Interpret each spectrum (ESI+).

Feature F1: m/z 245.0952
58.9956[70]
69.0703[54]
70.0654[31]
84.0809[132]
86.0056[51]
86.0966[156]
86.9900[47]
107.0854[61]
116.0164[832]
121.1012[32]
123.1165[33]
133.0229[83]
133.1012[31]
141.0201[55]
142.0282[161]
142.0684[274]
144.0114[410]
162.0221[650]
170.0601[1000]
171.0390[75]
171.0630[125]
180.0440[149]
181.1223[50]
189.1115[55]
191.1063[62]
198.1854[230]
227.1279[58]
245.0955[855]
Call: Ion C10H17N2O3S+, likely [M+H]+ of C10H16N2O3S; structure open. This scan alone may not settle the call. Retention time: 2.7 min.
Annotated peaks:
- m/z 58.9956 C2H3S+
- m/z 69.0703 C5H9+
- m/z 84.0809 C5H10N+
- m/z 86.0056 C3H4NS+
- m/z 86.0966 C5H12N+
- m/z 86.9900 C3H3OS+
- m/z 107.0854 C8H11+
- m/z 116.0164 C4H6NOS+
- m/z 142.0684 C7H12NS+
- m/z 144.0114 C5H6NO2S+
- m/z 162.0221 C5H8NO3S+ loss of C5H9N
- m/z 245.0955 C10H17N2O3S+ (precursor)

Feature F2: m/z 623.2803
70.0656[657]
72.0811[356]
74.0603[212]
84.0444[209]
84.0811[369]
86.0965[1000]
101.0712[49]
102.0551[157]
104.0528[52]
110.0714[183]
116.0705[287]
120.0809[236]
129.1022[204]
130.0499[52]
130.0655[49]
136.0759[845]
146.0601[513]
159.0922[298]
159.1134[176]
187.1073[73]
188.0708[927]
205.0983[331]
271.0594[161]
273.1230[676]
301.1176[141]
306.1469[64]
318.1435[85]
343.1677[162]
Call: Best ion formula, uncertain: C31H39N6O8+. Retention time: 2.7 min.
Annotated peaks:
- m/z 70.0656 C4H8N+
- m/z 72.0811 C4H10N+
- m/z 74.0603 C3H8NO+
- m/z 84.0444 C4H6NO+
- m/z 84.0811 C5H10N+
- m/z 86.0965 C5H12N+
- m/z 101.0712 C4H9N2O+
- m/z 102.0551 C4H8NO2+
- m/z 110.0714 C5H8N3+
- m/z 116.0705 C5H10NO2+
- m/z 120.0809 C8H10N+
- m/z 129.1022 C6H13N2O+
- m/z 130.0499 C5H8NO3+
- m/z 130.0655 C9H8N+
- m/z 136.0759 C8H10NO+
- m/z 146.0601 C9H8NO+
- m/z 159.0922 C10H11N2+
- m/z 159.1134 C7H15N2O2+
- m/z 187.1073 C8H15N2O3+
- m/z 188.0708 C11H10NO2+
- m/z 205.0983 C11H13N2O2+
- m/z 271.0594 C15H11O5+
- m/z 273.1230 C15H17N2O3+
- m/z 301.1176 C16H17N2O4+

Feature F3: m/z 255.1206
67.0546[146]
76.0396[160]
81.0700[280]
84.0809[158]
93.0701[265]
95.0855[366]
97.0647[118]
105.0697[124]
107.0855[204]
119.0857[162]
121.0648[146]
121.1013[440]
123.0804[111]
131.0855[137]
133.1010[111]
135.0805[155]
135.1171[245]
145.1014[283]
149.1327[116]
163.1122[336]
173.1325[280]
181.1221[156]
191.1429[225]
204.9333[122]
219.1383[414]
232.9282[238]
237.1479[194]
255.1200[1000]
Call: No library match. No confident formula. Low-mass fragments fit 145.1014 C11H13+, 133.1010 C10H13+, 131.0855 C10H11+, 119.0857 C9H11+, 107.0855 C8H11+, 105.0697 C8H9+, 95.0855 C7H11+, 93.0701 C7H9+, 84.0809 C5H10N+, 81.0700 C6H9+, 76.0396 C2H6NO2+, 67.0546 C5H7+. Possible markers: 84.0809 (lysine or pipecolate immonium). Retention time: 2.7 min.

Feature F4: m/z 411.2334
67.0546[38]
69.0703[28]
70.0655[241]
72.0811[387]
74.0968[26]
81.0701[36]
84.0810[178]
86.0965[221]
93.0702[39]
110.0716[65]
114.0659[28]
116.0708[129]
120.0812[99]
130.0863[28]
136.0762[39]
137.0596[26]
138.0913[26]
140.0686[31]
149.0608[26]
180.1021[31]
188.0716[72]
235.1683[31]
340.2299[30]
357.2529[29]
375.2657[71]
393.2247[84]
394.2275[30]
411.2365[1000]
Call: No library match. Tentative formulas, best first: C17H35N2O9+ (78% of fragment height). The first would be C17H34N2O9 as [M+H]+. If C17H35N2O9+: main product ions: 393.2247 C17H33N2O8+, 235.1683 C15H23O2+, 188.0716 C11H10NO2+, 180.1021 C10H14NO2+, 149.0608 C9H9O2+, 138.0913 C8H12NO+, 137.0596 C8H9O2+, 136.0762 C8H10NO+, 130.0863 C6H12NO2+, 120.0812 C8H10N+, 116.0708 C5H10NO2+, 93.0702 C7H9+, 86.0965 C5H12N+, 84.0810 C5H10N+, 81.0701 C6H9+, 74.0968 C4H12N+, 72.0811 C4H10N+, 70.0655 C4H8N+, 69.0703 C5H9+, 67.0546 C5H7+. Precursor loses H2O to 393.2247. Retention time: 2.7 min.

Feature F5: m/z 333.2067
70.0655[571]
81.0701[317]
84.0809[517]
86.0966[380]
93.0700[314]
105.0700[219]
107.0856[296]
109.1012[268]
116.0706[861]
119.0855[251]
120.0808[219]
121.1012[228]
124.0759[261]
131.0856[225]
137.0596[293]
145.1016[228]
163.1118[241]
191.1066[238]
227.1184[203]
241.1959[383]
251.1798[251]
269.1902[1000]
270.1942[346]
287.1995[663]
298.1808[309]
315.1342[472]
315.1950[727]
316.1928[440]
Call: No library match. No confident formula. Precursor loses CH2O2 + H2O to 269.1902. Low-mass fragments fit 145.1016 C11H13+, 131.0856 C10H11+, 120.0808 C8H10N+, 119.0855 C9H11+, 116.0706 C5H10NO2+, 109.1012 C8H13+, 107.0856 C8H11+, 105.0700 C8H9+, 93.0700 C7H9+, 86.0966 C5H12N+, 84.0809 C5H10N+, 81.0701 C6H9+, 70.0655 C4H8N+. Possible markers: 120.0808 (phenylalanine immonium), 86.0966 (leucine or isoleucine immonium), 84.0809 (lysine or pipecolate immonium). Retention time: 2.7 min.

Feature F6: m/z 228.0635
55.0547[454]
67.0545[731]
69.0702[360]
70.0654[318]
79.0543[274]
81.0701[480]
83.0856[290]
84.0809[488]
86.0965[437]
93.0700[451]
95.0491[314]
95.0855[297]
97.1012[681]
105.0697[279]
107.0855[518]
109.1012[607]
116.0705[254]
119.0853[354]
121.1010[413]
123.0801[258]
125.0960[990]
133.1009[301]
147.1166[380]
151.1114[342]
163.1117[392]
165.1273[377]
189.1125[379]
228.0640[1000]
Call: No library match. No confident formula. Low-mass fragments fit 119.0853 C9H11+, 116.0705 C5H10NO2+, 105.0697 C8H9+, 93.0700 C7H9+, 86.0965 C5H12N+, 84.0809 C5H10N+, 81.0701 C6H9+, 79.0543 C6H7+, 70.0654 C4H8N+, 69.0702 C5H9+, 67.0545 C5H7+, 55.0547 C4H7+. Possible markers: 86.0965 (leucine or isoleucine immonium), 84.0809 (lysine or pipecolate immonium), 70.0654 (proline immonium). Retention time: 2.6 min.

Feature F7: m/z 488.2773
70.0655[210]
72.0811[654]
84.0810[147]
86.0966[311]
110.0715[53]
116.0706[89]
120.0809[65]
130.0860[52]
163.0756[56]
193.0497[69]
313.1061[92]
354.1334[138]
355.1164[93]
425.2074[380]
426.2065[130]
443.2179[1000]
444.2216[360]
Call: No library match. No confident formula. Precursor loses C2H7N to 443.2179. Low-mass fragments fit 120.0809 C8H10N+, 116.0706 C5H10NO2+, 86.0966 C5H12N+, 84.0810 C5H10N+, 72.0811 C4H10N+, 70.0655 C4H8N+. Possible markers: 86.0966 (leucine or isoleucine immonium), 70.0655 (proline immonium). Retention time: 2.7 min.

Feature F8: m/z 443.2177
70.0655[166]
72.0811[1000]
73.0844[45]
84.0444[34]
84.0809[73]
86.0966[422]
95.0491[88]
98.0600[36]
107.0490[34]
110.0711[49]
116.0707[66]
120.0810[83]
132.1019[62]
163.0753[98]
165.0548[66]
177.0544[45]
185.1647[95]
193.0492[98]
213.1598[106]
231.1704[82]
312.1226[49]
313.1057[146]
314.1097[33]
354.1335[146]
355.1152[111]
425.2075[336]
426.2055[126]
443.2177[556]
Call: Best ion formula, uncertain: C24H31N2O6+. Retention time: 2.7 min.
Annotated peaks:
- m/z 70.0655 C4H8N+
- m/z 72.0811 C4H10N+
- m/z 84.0809 C5H10N+
- m/z 86.0966 C5H12N+
- m/z 95.0491 C6H7O+
- m/z 116.0707 C5H10NO2+
- m/z 120.0810 C8H10N+
- m/z 132.1019 C6H14NO2+
- m/z 163.0753 C10H11O2+
- m/z 165.0548 C9H9O3+
- m/z 177.0544 C10H9O3+
- m/z 185.1647 C10H21N2O+
- m/z 193.0492 C10H9O4+
- m/z 213.1598 C11H21N2O2+
- m/z 231.1704 C11H23N2O3+
- m/z 312.1226 C18H18NO4+
- m/z 313.1057 C18H17O5+
- m/z 354.1335 C20H20NO5+ loss of C4H11NO
- m/z 425.2075 C24H29N2O5+ loss of H2O
- m/z 443.2177 C24H31N2O6+ (precursor)

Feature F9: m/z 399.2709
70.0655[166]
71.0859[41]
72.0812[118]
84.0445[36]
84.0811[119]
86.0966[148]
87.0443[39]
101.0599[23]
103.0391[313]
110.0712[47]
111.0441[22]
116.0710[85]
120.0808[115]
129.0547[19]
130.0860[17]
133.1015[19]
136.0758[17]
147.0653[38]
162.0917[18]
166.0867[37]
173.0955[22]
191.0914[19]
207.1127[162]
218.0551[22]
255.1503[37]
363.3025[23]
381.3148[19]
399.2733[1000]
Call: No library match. No confident formula. Low-mass fragments fit 133.1015 C10H13+, 120.0808 C8H10N+, 116.0710 C5H10NO2+, 103.0391 C4H7O3+, 87.0443 C4H7O2+, 86.0966 C5H12N+, 84.0811 C5H10N+, 84.0445 C4H6NO+, 72.0812 C4H10N+, 71.0859 C5H11+, 70.0655 C4H8N+. Possible markers: 120.0808 (phenylalanine immonium), 86.0966 (leucine or isoleucine immonium), 84.0811 (lysine or pipecolate immonium). Retention time: 2.7 min.

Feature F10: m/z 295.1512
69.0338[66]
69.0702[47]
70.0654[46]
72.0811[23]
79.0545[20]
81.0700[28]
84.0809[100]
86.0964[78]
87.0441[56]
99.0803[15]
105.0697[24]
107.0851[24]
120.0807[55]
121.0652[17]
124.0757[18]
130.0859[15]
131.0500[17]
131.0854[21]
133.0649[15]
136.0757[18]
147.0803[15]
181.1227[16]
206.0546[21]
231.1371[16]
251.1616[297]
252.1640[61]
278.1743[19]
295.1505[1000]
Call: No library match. No confident formula. Precursor loses CO2 to 251.1616. Low-mass fragments fit 131.0854 C10H11+, 120.0807 C8H10N+, 107.0851 C8H11+, 105.0697 C8H9+, 87.0441 C4H7O2+, 86.0964 C5H12N+, 84.0809 C5H10N+, 81.0700 C6H9+, 79.0545 C6H7+, 72.0811 C4H10N+, 70.0654 C4H8N+, 69.0702 C5H9+, 69.0338 C4H5O+. Possible markers: 120.0807 (phenylalanine immonium), 86.0964 (leucine or isoleucine immonium), 84.0809 (lysine or pipecolate immonium). Retention time: 2.6 min.

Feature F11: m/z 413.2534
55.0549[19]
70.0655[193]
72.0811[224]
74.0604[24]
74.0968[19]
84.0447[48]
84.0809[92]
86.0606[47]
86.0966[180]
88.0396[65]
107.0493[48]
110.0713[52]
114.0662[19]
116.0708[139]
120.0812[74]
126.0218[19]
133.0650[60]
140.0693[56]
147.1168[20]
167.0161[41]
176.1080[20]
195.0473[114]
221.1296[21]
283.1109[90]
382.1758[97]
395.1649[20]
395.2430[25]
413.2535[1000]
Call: Best ion formula, uncertain: C23H33N4O3+. This scan alone may not settle the call. Retention time: 2.6 min.
Annotated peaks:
- m/z 55.0549 C4H7+
- m/z 70.0655 C4H8N+
- m/z 72.0811 C4H10N+
- m/z 74.0604 C3H8NO+
- m/z 74.0968 C4H12N+
- m/z 84.0447 C4H6NO+
- m/z 84.0809 C5H10N+
- m/z 86.0606 C4H8NO+
- m/z 86.0966 C5H12N+
- m/z 88.0396 C3H6NO2+
- m/z 107.0493 C7H7O+
- m/z 110.0713 C5H8N3+
- m/z 114.0662 C4H8N3O+
- m/z 116.0708 C5H10NO2+
- m/z 120.0812 C8H10N+
- m/z 133.0650 C9H9O+
- m/z 140.0693 C5H8N4O+•
- m/z 147.1168 C11H15+
- m/z 176.1080 C11H14NO+
- m/z 221.1296 C12H17N2O2+
- m/z 395.2430 C23H31N4O2+ loss of H2O
- m/z 413.2535 C23H33N4O3+ (precursor)

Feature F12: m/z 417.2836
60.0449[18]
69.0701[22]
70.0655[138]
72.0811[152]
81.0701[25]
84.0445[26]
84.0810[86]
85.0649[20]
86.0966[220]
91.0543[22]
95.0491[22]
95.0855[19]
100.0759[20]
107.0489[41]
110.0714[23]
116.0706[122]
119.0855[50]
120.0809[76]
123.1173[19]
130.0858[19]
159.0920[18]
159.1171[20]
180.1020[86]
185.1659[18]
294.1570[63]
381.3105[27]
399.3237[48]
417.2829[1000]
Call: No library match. No confident formula. Low-mass fragments fit 159.1171 C12H15+, 123.1173 C9H15+, 120.0809 C8H10N+, 119.0855 C9H11+, 116.0706 C5H10NO2+, 95.0855 C7H11+, 91.0543 C7H7+, 86.0966 C5H12N+, 84.0810 C5H10N+, 84.0445 C4H6NO+, 81.0701 C6H9+, 72.0811 C4H10N+, 70.0655 C4H8N+, 69.0701 C5H9+, 60.0449 C2H6NO+. Possible markers: 120.0809 (phenylalanine immonium), 86.0966 (leucine or isoleucine immonium), 84.0810 (lysine or pipecolate immonium). Retention time: 2.7 min.

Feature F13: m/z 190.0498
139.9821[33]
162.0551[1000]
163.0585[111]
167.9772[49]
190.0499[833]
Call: [M+H]+ of C10H7NO3; best candidate, uncertain: Kynurenic acid, O=C(O)c1cc(=O)c2ccccc2[nH]1. Retention time: 2.6 min.
Possible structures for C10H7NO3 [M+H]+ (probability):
- Kynurenic acid, O=C(O)c1cc(=O)c2ccccc2[nH]1 (54%)
- 8-hydroxy-2-quinolinecarboxylic acid, O=C(O)c1ccc2cccc(O)c2n1 (5%)
- none of these (41%)
Annotated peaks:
- m/z 162.0551 C9H8NO2+ loss of CO
- m/z 190.0499 C10H8NO3+ (precursor)

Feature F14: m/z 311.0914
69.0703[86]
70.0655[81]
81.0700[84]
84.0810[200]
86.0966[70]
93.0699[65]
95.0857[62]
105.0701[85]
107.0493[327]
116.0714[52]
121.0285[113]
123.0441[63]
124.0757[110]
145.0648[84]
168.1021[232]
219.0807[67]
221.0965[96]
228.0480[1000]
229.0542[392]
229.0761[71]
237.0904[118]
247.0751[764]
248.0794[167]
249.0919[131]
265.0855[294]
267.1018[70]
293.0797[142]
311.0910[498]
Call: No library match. No confident formula. Precursor loses H2O to 293.0797, CH2O2 to 265.0855, CH2O2 + H2O to 247.0751, C2H2O3 to 237.0904. Low-mass fragments fit 116.0714 C5H10NO2+, 105.0701 C8H9+, 95.0857 C7H11+, 93.0699 C7H9+, 86.0966 C5H12N+, 84.0810 C5H10N+, 81.0700 C6H9+, 70.0655 C4H8N+, 69.0703 C5H9+. Possible markers: 84.0810 (lysine or pipecolate immonium). Retention time: 2.7 min.

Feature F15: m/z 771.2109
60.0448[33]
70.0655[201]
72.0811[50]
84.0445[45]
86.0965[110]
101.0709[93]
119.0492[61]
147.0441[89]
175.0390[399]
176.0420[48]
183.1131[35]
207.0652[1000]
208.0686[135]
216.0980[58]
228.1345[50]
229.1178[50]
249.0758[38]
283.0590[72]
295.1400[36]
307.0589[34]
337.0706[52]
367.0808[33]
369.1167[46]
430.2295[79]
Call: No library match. No confident formula. Low-mass fragments fit 101.0709 C4H9N2O+, 86.0965 C5H12N+, 72.0811 C4H10N+, 70.0655 C4H8N+. Possible markers: 70.0655 (proline immonium). Retention time: 2.6 min.

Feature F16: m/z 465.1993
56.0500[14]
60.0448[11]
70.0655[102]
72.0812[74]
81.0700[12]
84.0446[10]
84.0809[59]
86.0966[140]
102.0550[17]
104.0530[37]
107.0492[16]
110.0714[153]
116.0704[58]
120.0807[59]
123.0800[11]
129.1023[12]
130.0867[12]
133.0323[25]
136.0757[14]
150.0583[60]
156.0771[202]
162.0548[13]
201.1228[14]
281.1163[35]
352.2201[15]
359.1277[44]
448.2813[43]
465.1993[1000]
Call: Best ion formula, uncertain: C24H30N2NaO6+. This ion alone may not settle the call. Retention time: 2.7 min.
Annotated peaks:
- m/z 56.0500 C3H6N+
- m/z 60.0448 C2H6NO+
- m/z 70.0655 C4H8N+
- m/z 72.0812 C4H10N+
- m/z 81.0700 C6H9+
- m/z 84.0446 C4H6NO+
- m/z 84.0809 C5H10N+
- m/z 86.0966 C5H12N+
- m/z 102.0550 C4H8NO2+
- m/z 107.0492 C7H7O+
- m/z 116.0704 C5H10NO2+
- m/z 120.0807 C8H10N+
- m/z 123.0800 C8H11O+
- m/z 129.1023 C6H13N2O+
- m/z 130.0867 C6H12NO2+
- m/z 136.0757 C8H10NO+
- m/z 162.0548 C9H8NO2+
- m/z 201.1228 C9H17N2O3+
- m/z 465.1993 C24H30N2NaO6+ (precursor)

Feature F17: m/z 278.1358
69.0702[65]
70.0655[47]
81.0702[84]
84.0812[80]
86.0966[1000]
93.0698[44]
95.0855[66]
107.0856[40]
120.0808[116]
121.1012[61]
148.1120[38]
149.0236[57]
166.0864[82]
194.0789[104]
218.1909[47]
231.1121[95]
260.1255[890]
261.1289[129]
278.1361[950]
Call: Ion C13H21NNaO4+, likely [M+Na]+ of C13H21NO4; structure open. Retention time: 2.7 min.
Annotated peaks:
- m/z 69.0702 C5H9+
- m/z 70.0655 C4H8N+
- m/z 81.0702 C6H9+
- m/z 84.0812 C5H10N+
- m/z 86.0966 C5H12N+
- m/z 93.0698 C7H9+
- m/z 95.0855 C7H11+
- m/z 107.0856 C8H11+
- m/z 120.0808 C8H10N+
- m/z 149.0236 C8H5O3+
- m/z 166.0864 C9H12NO2+
- m/z 194.0789 C8H13NNaO3+ loss of C5H8O
- m/z 260.1255 C13H19NNaO3+ loss of H2O
- m/z 278.1361 C13H21NNaO4+ (precursor)

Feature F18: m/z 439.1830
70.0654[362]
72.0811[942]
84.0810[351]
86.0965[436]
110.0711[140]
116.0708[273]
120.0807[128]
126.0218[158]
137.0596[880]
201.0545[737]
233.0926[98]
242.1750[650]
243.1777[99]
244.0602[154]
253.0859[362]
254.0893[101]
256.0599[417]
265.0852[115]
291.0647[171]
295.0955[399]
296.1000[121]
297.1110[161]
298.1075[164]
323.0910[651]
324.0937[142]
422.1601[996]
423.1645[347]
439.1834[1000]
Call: Best ion formula, uncertain: C24H27N2O6+. This scan alone may not settle the call. Retention time: 2.6 min.
Annotated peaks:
- m/z 70.0654 C4H8N+
- m/z 72.0811 C4H10N+
- m/z 84.0810 C5H10N+
- m/z 86.0965 C5H12N+
- m/z 116.0708 C5H10NO2+
- m/z 120.0807 C8H10N+
- m/z 137.0596 C8H9O2+
- m/z 201.0545 C12H9O3+
- m/z 233.0926 C12H13N2O3+
- m/z 244.0602 C13H10NO4+
- m/z 253.0859 C16H13O3+
- m/z 256.0599 C14H10NO4+
- m/z 265.0852 C17H13O3+
- m/z 291.0647 C18H11O4+
- m/z 295.0955 C18H15O4+
- m/z 297.1110 C18H17O4+
- m/z 298.1075 C17H16NO4+
- m/z 323.0910 C19H15O5+
- m/z 422.1601 C24H24NO6+ loss of NH3
- m/z 439.1834 C24H27N2O6+ (precursor)

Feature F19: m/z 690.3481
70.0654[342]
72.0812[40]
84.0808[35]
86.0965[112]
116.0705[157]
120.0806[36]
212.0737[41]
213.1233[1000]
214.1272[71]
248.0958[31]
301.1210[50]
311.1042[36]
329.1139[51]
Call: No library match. No confident formula. Low-mass fragments fit 116.0705 C5H10NO2+, 86.0965 C5H12N+, 70.0654 C4H8N+. Possible markers: 70.0654 (proline immonium). Retention time: 2.6 min.

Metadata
Organism: Mus musculus
Mass spectrometer: Q Exactive
Study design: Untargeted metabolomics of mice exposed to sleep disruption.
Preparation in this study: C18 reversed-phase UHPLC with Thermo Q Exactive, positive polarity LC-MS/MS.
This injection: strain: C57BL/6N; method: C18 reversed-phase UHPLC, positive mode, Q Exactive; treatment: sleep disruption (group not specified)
Study: ONR MouseStudy
Accession: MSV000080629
